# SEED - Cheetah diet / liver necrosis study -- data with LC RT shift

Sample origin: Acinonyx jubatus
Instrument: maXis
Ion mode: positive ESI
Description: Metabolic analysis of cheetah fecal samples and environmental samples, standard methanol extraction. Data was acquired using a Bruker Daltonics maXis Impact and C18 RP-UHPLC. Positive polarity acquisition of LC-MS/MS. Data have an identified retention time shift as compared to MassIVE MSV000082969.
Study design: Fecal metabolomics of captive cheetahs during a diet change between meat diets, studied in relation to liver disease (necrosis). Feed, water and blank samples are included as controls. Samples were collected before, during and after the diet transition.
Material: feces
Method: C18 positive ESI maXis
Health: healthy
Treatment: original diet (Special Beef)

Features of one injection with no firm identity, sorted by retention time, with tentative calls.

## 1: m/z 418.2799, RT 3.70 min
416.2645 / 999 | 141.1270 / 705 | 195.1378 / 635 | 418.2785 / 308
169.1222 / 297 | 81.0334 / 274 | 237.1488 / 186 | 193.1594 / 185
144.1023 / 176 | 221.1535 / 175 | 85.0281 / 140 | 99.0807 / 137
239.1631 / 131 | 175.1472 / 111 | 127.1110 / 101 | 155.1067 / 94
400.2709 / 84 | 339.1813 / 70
Tentative composition C21H40NO7+.

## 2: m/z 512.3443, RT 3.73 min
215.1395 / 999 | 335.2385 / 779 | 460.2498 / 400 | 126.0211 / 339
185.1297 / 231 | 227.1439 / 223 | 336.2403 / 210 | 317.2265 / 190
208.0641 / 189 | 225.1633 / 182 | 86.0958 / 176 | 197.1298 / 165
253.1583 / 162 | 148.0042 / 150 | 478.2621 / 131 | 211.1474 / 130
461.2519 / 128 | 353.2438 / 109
The ion is C25H46N5O6+. This scan alone may not settle the call.

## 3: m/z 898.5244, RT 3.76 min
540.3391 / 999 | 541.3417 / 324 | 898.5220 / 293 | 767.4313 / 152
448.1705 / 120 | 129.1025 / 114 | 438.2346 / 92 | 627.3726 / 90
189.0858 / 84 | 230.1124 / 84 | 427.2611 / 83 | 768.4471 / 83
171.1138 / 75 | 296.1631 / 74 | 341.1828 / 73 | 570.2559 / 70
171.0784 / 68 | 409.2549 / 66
Tentative composition C41H72N9O13+.
